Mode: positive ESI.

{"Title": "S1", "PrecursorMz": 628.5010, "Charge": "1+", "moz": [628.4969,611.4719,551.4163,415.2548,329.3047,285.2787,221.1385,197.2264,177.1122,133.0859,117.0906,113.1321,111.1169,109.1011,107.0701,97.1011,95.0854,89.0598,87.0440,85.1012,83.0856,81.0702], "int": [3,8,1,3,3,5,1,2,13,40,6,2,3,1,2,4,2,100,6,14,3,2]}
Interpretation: [M+NH4]+ of C32H66O10; a weak lead is CCCCCCCCCCCCCCOCCOCCOCCOCCOCCOCCOCCOCCOCCO or something close to it. Class: Organooxygen compounds. Retention 7.2 min.
Peaks:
- 85.1012 C6H13+
- 87.0440 C4H7O2+
- 89.0598 C4H9O2+
- 97.1011 C7H13+
- 117.0906 C6H13O2+
- 133.0859 C6H13O3+
- 177.1122 C8H17O4+
- 285.2787 C18H37O2+
- 611.4719 C32H67O10+ loss of NH3
- 628.4969 precursor

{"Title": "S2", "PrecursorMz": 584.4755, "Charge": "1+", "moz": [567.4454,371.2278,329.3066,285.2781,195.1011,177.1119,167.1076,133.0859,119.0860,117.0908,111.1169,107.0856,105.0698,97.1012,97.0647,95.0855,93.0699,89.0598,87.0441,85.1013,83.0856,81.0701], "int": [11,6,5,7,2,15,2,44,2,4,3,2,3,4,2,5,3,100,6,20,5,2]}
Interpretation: Best ion formula, uncertain: C30H66NO9+. A better scan would help confirm this. Retention 7.2 min.
Peaks:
- 83.0856 C6H11+
- 85.1013 C6H13+
- 87.0441 C4H7O2+
- 89.0598 C4H9O2+
- 95.0855 C7H11+
- 97.1012 C7H13+
- 117.0908 C6H13O2+
- 133.0859 C6H13O3+
- 177.1119 C8H17O4+
- 285.2781 C18H37O2+
- 371.2278 C16H35O9+
- 567.4454 C30H63O9+ loss of NH3

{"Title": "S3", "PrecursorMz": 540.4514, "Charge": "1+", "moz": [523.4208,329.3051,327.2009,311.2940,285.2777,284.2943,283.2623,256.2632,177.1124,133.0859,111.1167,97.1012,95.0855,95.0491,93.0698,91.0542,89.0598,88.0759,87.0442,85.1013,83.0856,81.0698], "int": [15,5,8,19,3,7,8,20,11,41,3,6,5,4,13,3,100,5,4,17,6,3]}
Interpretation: By mass alone: 133.0859 C6H13O3+, 97.1012 C7H13+, 93.0698 C7H9+, 89.0598 C4H9O2+, 85.1013 C6H13+, 83.0856 C6H11+. Possible markers: 133.0859 (polyethylene glycol unit), 89.0598 (polyethylene glycol unit). Retention 7.3 min.

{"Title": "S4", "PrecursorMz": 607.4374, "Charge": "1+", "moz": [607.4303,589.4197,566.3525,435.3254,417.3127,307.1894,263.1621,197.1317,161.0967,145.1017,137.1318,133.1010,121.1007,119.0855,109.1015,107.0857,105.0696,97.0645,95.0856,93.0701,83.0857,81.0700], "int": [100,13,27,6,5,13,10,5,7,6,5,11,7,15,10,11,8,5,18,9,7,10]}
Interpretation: By mass alone: 145.1017 C11H13+, 137.1318 C10H17+, 133.1010 C10H13+, 119.0855 C9H11+, 109.1015 C8H13+, 107.0857 C8H11+, 105.0696 C8H9+, 97.0645 C6H9O+, 95.0856 C7H11+, 93.0701 C7H9+, 83.0857 C6H11+, 81.0700 C6H9+. Retention 7.3 min.

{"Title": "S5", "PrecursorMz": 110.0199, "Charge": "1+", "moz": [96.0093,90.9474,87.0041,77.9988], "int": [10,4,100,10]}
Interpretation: Reads as magnesium adduct ion (MgC2H4N3O+). Retention 7.4 min.

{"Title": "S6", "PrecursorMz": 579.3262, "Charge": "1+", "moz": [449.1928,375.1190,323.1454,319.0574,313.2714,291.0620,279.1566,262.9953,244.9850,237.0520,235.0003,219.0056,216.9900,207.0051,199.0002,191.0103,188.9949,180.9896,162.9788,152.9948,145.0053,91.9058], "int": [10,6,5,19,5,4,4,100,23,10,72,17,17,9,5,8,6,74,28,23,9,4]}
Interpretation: Best ion formula, uncertain: C28H52O10P+. A better scan would help confirm this. Retention 7.4 min.
Ranked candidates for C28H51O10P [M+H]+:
- CCCCOC(=O)CC(C(=O)OCCCC)P(=O)(OCCCC)C(CC(=O)OCCCC)C(=O)OCCCC (in silico), p=0.10
- something else, p=0.90
Peaks:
- 145.0053 C5H6O3P+
- 152.9948 C3H6O5P+
- 162.9788 C4H4O5P+
- 180.9896 C4H6O6P+
- 188.9949 C6H6O5P+
- 191.0103 C6H8O5P+
- 199.0002 C4H8O7P+
- 207.0051 C6H8O6P+
- 216.9900 C7H6O6P+
- 219.0056 C7H8O6P+
- 235.0003 C7H8O7P+
- 237.0520 C8H14O6P+
- 244.9850 C8H6O7P+
- 262.9953 C8H8O8P+
- 291.0620 C11H16O7P+
- 449.1928 C20H34O9P+

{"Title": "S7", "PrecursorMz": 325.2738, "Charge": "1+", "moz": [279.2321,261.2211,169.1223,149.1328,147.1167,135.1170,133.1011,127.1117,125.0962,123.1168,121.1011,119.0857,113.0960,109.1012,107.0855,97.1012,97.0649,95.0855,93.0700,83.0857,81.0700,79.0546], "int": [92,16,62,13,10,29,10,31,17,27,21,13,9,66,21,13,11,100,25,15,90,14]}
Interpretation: Likely formula C20H36O3 ([M+H]+, ion C20H37O3+). Class: Fatty Acyls. Retention 7.5 min.
Peaks:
- 79.0546 C6H7+
- 81.0700 C6H9+
- 83.0857 C6H11+
- 93.0700 C7H9+
- 95.0855 C7H11+
- 97.0649 C6H9O+
- 97.1012 C7H13+
- 107.0855 C8H11+
- 109.1012 C8H13+
- 113.0960 C7H13O+
- 119.0857 C9H11+
- 123.1168 C9H15+
- 127.1117 C8H15O+
- 133.1011 C10H13+
- 135.1170 C10H15+
- 147.1167 C11H15+
- 149.1328 C11H17+
- 169.1223 C10H17O2+
- 261.2211 C18H29O+ loss of C2H8O2
- 279.2321 C18H31O2+ loss of C2H6O

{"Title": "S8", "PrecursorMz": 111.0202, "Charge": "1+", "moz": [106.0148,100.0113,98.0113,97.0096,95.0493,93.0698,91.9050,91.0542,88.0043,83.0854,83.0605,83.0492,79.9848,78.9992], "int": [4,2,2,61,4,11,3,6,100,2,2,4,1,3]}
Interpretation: No annotation. Retention 7.5 min.

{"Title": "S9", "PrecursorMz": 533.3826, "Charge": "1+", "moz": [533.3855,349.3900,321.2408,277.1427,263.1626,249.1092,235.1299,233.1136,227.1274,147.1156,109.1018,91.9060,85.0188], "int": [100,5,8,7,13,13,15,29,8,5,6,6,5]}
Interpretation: Best ion formula, uncertain: C24H57N2O8S+. Another ion of the same compound would help confirm this. Retention 7.5 min.

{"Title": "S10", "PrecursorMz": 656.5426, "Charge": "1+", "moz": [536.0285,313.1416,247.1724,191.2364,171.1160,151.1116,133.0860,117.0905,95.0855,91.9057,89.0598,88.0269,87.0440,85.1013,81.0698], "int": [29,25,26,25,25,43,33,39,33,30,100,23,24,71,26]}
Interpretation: By mass alone: 151.1116 C10H15O+, 133.0860 C6H13O3+, 95.0855 C7H11+, 89.0598 C4H9O2+, 87.0440 C4H7O2+, 85.1013 C6H13+, 81.0698 C6H9+. Possible markers: 133.0860 (polyethylene glycol unit), 89.0598 (polyethylene glycol unit). Retention 7.6 min.

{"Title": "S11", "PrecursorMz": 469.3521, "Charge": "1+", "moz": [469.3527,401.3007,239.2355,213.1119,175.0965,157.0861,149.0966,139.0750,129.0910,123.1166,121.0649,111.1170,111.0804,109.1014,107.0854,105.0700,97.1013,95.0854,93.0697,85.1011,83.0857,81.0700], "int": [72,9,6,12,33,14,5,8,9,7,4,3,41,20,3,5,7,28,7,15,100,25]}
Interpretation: Best ion formula, uncertain: C27H49O6+. Retention 7.6 min.
Peaks:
- 81.0700 C6H9+
- 83.0857 C6H11+
- 85.1011 C6H13+
- 93.0697 C7H9+
- 95.0854 C7H11+
- 97.1013 C7H13+
- 105.0700 C8H9+
- 109.1014 C8H13+
- 111.0804 C7H11O+
- 123.1166 C9H15+
- 129.0910 C7H13O2+
- 139.0750 C8H11O2+
- 149.0966 C10H13O+
- 157.0861 C8H13O3+
- 175.0965 C8H15O4+
- 213.1119 C11H17O4+
- 469.3527 precursor

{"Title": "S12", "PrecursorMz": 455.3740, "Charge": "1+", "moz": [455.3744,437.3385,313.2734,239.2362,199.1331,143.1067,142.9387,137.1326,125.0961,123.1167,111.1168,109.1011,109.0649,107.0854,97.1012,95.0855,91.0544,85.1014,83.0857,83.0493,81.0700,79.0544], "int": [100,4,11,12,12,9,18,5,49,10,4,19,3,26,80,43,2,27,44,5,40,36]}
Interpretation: Best ion formula, uncertain: C27H51O5+. Another ion of the same compound would help confirm this. Retention 7.8 min.
Peaks:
- 79.0544 C6H7+
- 81.0700 C6H9+
- 83.0493 C5H7O+
- 83.0857 C6H11+
- 85.1014 C6H13+
- 95.0855 C7H11+
- 97.1012 C7H13+
- 107.0854 C8H11+
- 109.1011 C8H13+
- 111.1168 C8H15+
- 123.1167 C9H15+
- 137.1326 C10H17+
- 143.1067 C8H15O2+
- 199.1331 C11H19O3+
- 239.2362 C16H31O+
- 313.2734 C19H37O3+
- 455.3744 precursor

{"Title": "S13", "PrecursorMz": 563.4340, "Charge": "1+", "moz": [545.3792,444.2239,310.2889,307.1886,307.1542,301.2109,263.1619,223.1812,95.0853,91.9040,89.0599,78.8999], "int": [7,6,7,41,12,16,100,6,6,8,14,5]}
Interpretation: By mass alone: 95.0853 C7H11+, 89.0599 C4H9O2+. Retention 8.1 min.

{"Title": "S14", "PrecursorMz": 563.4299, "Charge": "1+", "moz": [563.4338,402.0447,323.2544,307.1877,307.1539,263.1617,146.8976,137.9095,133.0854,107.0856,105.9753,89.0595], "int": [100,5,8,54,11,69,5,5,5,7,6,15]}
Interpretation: By mass alone: 107.0856 C8H11+, 89.0595 C4H9O2+. Possible markers: 89.0595 (polyethylene glycol unit). Retention 8.1 min.

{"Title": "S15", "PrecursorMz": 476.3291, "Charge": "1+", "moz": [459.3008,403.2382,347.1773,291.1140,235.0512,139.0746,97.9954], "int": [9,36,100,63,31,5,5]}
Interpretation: Tentatively bis(2,4-ditert-butylphenyl) hydrogen phosphite, CC(C)(C)c1ccc(OP(O)Oc2ccc(C(C)(C)C)cc2C(C)(C)C)c(C(C)(C)C)c1 (C28H43O3P, [M+NH4]+). Retention 8.5 min.
Ranked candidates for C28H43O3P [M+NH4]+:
- bis(2,4-ditert-butylphenyl) hydrogen phosphite, CC(C)(C)c1ccc(OP(O)Oc2ccc(C(C)(C)C)cc2C(C)(C)C)c(C(C)(C)C)c1, p=0.57
- something else, p=0.43
Peaks:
- 235.0512 C12H12O3P+
- 291.1140 C16H20O3P+
- 347.1773 C20H28O3P+
- 403.2382 C24H36O3P+ loss of C4H11N
- 459.3008 C28H44O3P+ loss of NH3

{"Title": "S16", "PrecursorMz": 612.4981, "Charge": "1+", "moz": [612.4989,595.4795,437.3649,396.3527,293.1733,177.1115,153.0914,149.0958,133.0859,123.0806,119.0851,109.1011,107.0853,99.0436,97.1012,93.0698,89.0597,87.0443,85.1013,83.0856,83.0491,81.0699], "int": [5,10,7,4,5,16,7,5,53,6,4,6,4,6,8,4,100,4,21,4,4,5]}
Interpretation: By mass alone: 153.0914 C9H13O2+, 133.0859 C6H13O3+, 109.1011 C8H13+, 97.1012 C7H13+, 89.0597 C4H9O2+, 85.1013 C6H13+, 81.0699 C6H9+. Possible markers: 133.0859 (polyethylene glycol unit), 89.0597 (polyethylene glycol unit). Retention 8.5 min.

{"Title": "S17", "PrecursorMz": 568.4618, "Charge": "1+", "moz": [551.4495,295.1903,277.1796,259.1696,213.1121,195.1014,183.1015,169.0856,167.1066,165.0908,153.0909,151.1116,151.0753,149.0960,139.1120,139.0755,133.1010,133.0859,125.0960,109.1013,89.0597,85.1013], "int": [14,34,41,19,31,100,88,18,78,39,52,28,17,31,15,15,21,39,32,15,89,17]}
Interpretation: By mass alone: 151.1116 C10H15O+, 149.0960 C10H13O+, 139.1120 C9H15O+, 133.1010 C10H13+, 133.0859 C6H13O3+, 109.1013 C8H13+, 89.0597 C4H9O2+, 85.1013 C6H13+. Possible markers: 133.0859 (polyethylene glycol unit), 89.0597 (polyethylene glycol unit). Retention 8.5 min.

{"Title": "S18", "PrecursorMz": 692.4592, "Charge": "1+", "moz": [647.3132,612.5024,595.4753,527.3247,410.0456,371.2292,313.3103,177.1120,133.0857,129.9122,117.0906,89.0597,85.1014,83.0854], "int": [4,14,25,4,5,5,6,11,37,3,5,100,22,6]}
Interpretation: Losses from the precursor: SO3 to 612.5024. By mass alone: 133.0857 C6H13O3+, 89.0597 C4H9O2+, 85.1014 C6H13+, 83.0854 C6H11+. Possible markers: 133.0857 (polyethylene glycol unit), 89.0597 (polyethylene glycol unit). Retention 8.5 min.

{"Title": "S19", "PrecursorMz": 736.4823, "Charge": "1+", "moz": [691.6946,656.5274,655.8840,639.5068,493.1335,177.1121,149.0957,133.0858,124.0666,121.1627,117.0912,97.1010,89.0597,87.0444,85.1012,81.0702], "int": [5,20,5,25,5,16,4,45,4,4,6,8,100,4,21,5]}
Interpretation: Losses from the precursor: SO3 to 656.5274. By mass alone: 133.0858 C6H13O3+, 117.0912 C6H13O2+, 97.1010 C7H13+, 89.0597 C4H9O2+, 85.1012 C6H13+, 81.0702 C6H9+. Possible markers: 133.0858 (polyethylene glycol unit), 89.0597 (polyethylene glycol unit). Retention 8.5 min.

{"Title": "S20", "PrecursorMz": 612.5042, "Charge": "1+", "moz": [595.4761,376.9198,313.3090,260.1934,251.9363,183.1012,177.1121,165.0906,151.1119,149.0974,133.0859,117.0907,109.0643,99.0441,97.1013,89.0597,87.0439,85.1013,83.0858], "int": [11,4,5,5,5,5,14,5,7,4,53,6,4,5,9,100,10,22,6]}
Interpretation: [M+NH4]+ of C32H66O9; a weak lead is CCCCCCCCCCCCCCCCOCCOCCOCCOCCOCCOCCOCCOCCO or something close to it. Class: Organooxygen compounds. Retention 8.5 min.
Ranked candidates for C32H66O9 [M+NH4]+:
- CCCCCCCCCCCCCCCCOCCOCCOCCOCCOCCOCCOCCOCCO, p=0.52
- something else, p=0.48
Peaks:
- 83.0858 C6H11+
- 85.1013 C6H13+
- 87.0439 C4H7O2+
- 97.1013 C7H13+
- 99.0441 C5H7O2+
- 117.0907 C6H13O2+
- 151.1119 C10H15O+
- 165.0906 C10H13O2+
- 183.1012 C10H15O3+
- 313.3090 C20H41O2+
- 595.4761 C32H67O9+ loss of NH3

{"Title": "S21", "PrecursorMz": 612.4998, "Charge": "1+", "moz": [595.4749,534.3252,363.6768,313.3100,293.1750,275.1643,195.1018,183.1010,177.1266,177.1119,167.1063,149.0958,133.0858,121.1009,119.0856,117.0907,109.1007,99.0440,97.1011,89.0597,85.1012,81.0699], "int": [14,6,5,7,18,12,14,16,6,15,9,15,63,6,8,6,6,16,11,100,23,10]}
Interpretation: Losses from the precursor: NH3 to 595.4749. By mass alone: 133.0858 C6H13O3+, 119.0856 C9H11+, 117.0907 C6H13O2+, 109.1007 C8H13+, 99.0440 C5H7O2+, 97.1011 C7H13+, 89.0597 C4H9O2+, 85.1012 C6H13+, 81.0699 C6H9+. Possible markers: 133.0858 (polyethylene glycol unit), 89.0597 (polyethylene glycol unit). Retention 8.6 min.

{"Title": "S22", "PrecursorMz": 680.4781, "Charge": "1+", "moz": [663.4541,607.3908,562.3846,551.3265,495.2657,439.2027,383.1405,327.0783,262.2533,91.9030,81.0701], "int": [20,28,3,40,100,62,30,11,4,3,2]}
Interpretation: Likely Tris(2,4-di-tert-butylphenyl)phosphate, CC(C)(C)c1ccc(OP(=O)(Oc2ccc(C(C)(C)C)cc2C(C)(C)C)Oc2ccc(C(C)(C)C)cc2C(C)(C)C)c(C(C)(C)C)c1 (C42H63O4P, [M+NH4]+). Retention 8.6 min.
Ranked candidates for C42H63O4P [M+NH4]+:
- Tris(2,4-di-tert-butylphenyl)phosphate, CC(C)(C)c1ccc(OP(=O)(Oc2ccc(C(C)(C)C)cc2C(C)(C)C)Oc2ccc(C(C)(C)C)cc2C(C)(C)C)c(C(C)(C)C)c1, p=0.84
- something else, p=0.16
Peaks:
- 262.2533 C18H32N+
- 327.0783 C18H16O4P+
- 383.1405 C22H24O4P+
- 439.2027 C26H32O4P+
- 495.2657 C30H40O4P+
- 551.3265 C34H48O4P+
- 607.3908 C38H56O4P+ loss of C4H11N
- 663.4541 C42H64O4P+ loss of NH3

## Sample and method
Study organism: Homo sapiens
MS platform: Q Exactive
Material: surface swab
Extract: ethanol
Setting: house
Title: Homechem LCMS data
Keywords: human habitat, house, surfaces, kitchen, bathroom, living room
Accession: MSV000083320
